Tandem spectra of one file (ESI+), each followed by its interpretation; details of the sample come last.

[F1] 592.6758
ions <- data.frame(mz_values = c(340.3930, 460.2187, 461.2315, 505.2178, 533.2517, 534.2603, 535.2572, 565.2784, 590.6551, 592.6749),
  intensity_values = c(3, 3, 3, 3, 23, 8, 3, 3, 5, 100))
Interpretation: Ion formula probably C41H86N+. A better scan would help confirm this. RT = 7.6 min

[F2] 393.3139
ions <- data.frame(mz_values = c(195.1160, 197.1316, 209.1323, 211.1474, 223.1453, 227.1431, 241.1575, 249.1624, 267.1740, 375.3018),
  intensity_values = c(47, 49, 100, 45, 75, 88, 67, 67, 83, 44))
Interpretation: Ion formula probably C28H41O+. A better scan would help confirm this. RT = 7.6 min

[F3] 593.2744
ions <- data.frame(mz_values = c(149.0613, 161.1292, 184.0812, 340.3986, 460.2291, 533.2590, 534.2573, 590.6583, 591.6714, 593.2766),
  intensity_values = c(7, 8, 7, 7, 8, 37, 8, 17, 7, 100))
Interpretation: No annotation. RT = 7.6 min

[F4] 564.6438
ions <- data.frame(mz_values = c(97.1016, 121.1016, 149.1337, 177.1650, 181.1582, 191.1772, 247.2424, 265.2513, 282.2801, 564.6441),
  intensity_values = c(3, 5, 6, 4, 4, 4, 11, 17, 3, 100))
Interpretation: Fragments with one fitting formula: 121.1016 C9H13+, 97.1016 C7H13+. RT = 7.8 min

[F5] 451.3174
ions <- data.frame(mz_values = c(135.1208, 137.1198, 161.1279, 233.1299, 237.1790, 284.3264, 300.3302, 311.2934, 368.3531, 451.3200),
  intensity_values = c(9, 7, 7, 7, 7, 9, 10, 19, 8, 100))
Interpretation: Ion formula C28H44NaO3+; adduct and structure open. Another ion of the same compound would help confirm this. RT = 7.8 min

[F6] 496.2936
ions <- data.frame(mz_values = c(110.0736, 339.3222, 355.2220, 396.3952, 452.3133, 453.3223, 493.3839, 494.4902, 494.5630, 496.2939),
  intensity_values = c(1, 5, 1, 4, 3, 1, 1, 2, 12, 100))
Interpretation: Ion formula probably C28H44NNaO3P+. Another ion of the same compound would help confirm this. RT = 7.8 min

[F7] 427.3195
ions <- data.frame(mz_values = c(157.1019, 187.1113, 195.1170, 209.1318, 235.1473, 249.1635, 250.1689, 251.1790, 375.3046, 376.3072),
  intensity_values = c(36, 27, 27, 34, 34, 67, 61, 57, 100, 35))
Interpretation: Ion formula probably C28H43O3+. RT = 8.0 min.
Peak formulas, by exact mass: 157.1019 = C12H13+; 187.1113 = C13H15O+; 195.1170 = C15H15+; 209.1318 = C16H17+; 251.1790 = C19H23+ (loss of C9H20O3)

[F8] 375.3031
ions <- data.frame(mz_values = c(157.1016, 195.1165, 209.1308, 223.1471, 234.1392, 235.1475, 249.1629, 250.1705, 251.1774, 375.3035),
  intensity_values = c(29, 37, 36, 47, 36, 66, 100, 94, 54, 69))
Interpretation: Ion formula probably C28H39+. Another ion of the same compound would help confirm this. RT = 8.0 min

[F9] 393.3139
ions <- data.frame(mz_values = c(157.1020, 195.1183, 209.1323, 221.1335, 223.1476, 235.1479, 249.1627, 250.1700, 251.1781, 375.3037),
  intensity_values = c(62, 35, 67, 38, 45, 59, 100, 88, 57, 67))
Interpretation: Ion formula probably C28H41O+. RT = 8.0 min.
Peak formulas, by exact mass: 157.1020 = C12H13+; 209.1323 = C16H17+ (loss of C12H24O); 221.1335 = C17H17+ (loss of C11H24O); 223.1476 = C17H19+ (loss of C11H22O); 235.1479 = C18H19+ (loss of C10H22O); 375.3037 = C28H39+ (loss of H2O)

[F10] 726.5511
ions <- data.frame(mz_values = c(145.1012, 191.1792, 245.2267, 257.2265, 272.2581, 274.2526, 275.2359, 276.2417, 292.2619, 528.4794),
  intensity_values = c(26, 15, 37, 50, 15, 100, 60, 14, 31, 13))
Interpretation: Ion C41H76NO9+, likely [M+H]+ of C41H75NO9; structure open. Class: Sphingolipids. RT = 8.0 min.
Peak formulas, by exact mass: 145.1012 = C11H13+; 191.1792 = C14H23+; 245.2267 = C18H29+; 257.2265 = C19H29+; 272.2581 = C16H34NO2+; 274.2526 = C19H32N+; 275.2359 = C19H31O+; 528.4794 = C35H62NO2+ (loss of C6H14O7)

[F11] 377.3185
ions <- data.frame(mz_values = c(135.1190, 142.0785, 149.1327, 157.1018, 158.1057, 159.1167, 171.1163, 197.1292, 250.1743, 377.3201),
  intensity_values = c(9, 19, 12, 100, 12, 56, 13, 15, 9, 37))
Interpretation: Ion formula probably C28H41+. RT = 8.0 min.
Peak formulas, by exact mass: 142.0785 = C11H10+•; 149.1327 = C11H17+; 157.1018 = C12H13+; 159.1167 = C12H15+; 171.1163 = C13H15+; 377.3201 = C28H41+ precursor

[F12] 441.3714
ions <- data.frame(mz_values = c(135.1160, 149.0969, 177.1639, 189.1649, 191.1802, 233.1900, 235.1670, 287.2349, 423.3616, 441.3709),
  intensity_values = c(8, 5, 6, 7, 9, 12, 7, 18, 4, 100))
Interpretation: Neutral losses: H2O to 423.3616. Fragments with one fitting formula: 149.0969 C10H13O+. RT = 8.2 min

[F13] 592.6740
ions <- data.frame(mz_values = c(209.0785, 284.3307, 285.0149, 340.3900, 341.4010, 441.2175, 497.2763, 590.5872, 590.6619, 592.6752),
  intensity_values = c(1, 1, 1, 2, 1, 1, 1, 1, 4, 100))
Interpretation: Ion formula C41H86N+; adduct and structure open. A better scan would help confirm this. RT = 8.2 min

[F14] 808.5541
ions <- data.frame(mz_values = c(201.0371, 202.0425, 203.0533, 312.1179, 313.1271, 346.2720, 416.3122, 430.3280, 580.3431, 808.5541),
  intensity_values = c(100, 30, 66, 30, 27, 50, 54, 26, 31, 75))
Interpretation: A weak lead: HexCer 37:3;O5, C43H79NO11, [M+Na]+. RT = 8.3 min.
Peak formulas, by exact mass: 201.0371 = C6H10NaO6+; 203.0533 = C6H12NaO6+; 346.2720 = C20H37NNaO2+; 416.3122 = C24H43NNaO3+; 430.3280 = C25H45NNaO3+

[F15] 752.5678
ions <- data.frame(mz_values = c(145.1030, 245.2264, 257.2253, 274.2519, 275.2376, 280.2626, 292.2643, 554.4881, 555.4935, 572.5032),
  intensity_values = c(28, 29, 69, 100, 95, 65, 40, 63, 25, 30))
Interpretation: Likely the lipid HexCer 37:4;O3 (C43H77NO9, [M+H]+). RT = 8.3 min.
Peak formulas, by exact mass: 245.2264 = C18H29+; 274.2519 = C19H32N+; 275.2376 = C19H31O+; 280.2626 = C18H34NO+; 292.2643 = C19H34NO+; 554.4881 = C41H62+•; 572.5032 = C37H66NO3+ (loss of C6H12O6)

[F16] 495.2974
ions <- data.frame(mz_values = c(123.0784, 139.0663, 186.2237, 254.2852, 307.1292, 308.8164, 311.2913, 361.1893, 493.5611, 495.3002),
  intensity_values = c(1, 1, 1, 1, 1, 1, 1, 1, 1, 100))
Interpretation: Ion formula C29H45NaO3P+; adduct and structure open. Another ion of the same compound would help confirm this. RT = 8.4 min

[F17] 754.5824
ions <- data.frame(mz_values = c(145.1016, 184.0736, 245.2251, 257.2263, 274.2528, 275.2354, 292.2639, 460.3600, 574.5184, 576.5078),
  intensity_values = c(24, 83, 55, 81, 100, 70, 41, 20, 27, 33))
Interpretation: Neutral losses: C6H12O6 to 574.5184. Fragments with one fitting formula: 145.1016 C11H13+. RT = 8.5 min

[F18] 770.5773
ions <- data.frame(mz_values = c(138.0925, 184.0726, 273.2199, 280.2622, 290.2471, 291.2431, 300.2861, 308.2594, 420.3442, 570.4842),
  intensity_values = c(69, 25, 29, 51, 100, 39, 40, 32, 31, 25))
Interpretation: Ion formula probably C43H80NO10+. RT = 8.5 min.
Peak formulas, by exact mass: 138.0925 = C8H12NO+; 184.0726 = C9H12O4+•; 290.2471 = C19H32NO+; 308.2594 = C19H34NO2+

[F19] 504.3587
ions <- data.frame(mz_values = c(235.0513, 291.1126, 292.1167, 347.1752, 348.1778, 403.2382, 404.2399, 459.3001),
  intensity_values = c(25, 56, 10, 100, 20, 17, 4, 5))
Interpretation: Ion formula probably C30H51NO3P+. A better scan would help confirm this. RT = 8.5 min

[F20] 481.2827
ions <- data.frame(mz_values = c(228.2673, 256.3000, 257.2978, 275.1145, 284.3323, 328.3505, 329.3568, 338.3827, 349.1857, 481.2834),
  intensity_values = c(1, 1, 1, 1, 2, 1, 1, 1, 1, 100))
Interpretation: Ion formula C28H43NaO3P+; adduct and structure open. Another ion of the same compound would help confirm this. RT = 8.5 min

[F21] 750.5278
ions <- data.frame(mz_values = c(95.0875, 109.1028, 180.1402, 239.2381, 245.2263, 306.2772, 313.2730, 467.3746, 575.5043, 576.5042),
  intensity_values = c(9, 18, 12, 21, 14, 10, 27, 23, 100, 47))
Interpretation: No confident match or formula. RT = 8.5 min

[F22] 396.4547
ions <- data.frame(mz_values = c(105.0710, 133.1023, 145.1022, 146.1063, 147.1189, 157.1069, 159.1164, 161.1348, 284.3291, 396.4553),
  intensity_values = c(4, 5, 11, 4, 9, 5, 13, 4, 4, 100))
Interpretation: Fragments with one fitting formula: 159.1164 C12H15+, 145.1022 C11H13+, 133.1023 C10H13+, 105.0710 C8H9+. RT = 8.5 min

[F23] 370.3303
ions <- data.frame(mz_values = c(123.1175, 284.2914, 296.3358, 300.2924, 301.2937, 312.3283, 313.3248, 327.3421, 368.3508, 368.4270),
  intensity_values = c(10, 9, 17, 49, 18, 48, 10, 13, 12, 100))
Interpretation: Fragments with one fitting formula: 123.1175 C9H15+. RT = 8.6 min

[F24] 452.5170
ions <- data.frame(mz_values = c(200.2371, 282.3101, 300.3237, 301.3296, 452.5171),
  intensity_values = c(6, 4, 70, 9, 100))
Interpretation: Ion formula probably C31H66N+. RT = 8.7 min

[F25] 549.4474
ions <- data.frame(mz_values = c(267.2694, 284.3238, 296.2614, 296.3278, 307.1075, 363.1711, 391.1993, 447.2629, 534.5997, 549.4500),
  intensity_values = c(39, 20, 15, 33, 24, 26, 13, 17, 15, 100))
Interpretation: Ion formula C32H62NaO5+; adduct and structure open. Another ion of the same compound would help confirm this. Some main peaks are unassigned, so the spectrum may be mixed. RT = 8.7 min

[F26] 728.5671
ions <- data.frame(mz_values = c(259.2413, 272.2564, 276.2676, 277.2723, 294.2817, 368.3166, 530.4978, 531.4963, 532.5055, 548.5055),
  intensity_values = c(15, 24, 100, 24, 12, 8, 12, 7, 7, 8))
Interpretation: Ion C41H78NO9+, likely [M+H]+ of C41H77NO9; structure open. Class: Sphingolipids. A better scan would help confirm this. RT = 8.8 min.
Peak formulas, by exact mass: 259.2413 = C19H31+; 276.2676 = C19H34N+; 368.3166 = C22H42NO3+; 548.5055 = C35H66NO3+ (loss of C6H12O6)

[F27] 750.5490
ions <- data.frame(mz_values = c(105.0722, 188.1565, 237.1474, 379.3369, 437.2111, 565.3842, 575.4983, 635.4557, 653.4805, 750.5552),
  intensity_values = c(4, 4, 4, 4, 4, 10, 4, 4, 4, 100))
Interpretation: Ion formula C41H77NNaO9+; adduct and structure open. Another ion of the same compound would help confirm this. RT = 8.8 min

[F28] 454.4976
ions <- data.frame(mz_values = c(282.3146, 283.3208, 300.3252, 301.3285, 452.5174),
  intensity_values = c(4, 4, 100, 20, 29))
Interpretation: Ion formula probably C30H64NO+. RT = 8.8 min.
Peak formulas, by exact mass: 282.3146 = C19H40N+ (loss of C11H24O); 300.3252 = C19H42NO+ (loss of C11H22)

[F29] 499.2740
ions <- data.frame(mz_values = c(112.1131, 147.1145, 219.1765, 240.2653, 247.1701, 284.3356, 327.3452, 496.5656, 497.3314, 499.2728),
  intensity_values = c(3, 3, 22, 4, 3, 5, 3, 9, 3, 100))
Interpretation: Fragments with one fitting formula: 112.1131 C7H14N+. RT = 8.9 min

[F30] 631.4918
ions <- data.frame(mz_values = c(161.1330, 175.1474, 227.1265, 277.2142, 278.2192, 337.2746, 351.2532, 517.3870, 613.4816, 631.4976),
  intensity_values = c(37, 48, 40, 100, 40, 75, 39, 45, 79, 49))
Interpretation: Ion formula probably C39H67O6+. RT = 8.9 min

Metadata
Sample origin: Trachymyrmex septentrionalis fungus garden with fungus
Mass spectrometer: maXis
Study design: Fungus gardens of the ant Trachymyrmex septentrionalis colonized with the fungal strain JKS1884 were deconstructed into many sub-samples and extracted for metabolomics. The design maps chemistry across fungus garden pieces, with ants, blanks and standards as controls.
Strain: JKS1884
Method: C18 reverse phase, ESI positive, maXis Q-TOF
Material: fungus garden
Extract: dichloromethane-methanol 2:1
Dataset: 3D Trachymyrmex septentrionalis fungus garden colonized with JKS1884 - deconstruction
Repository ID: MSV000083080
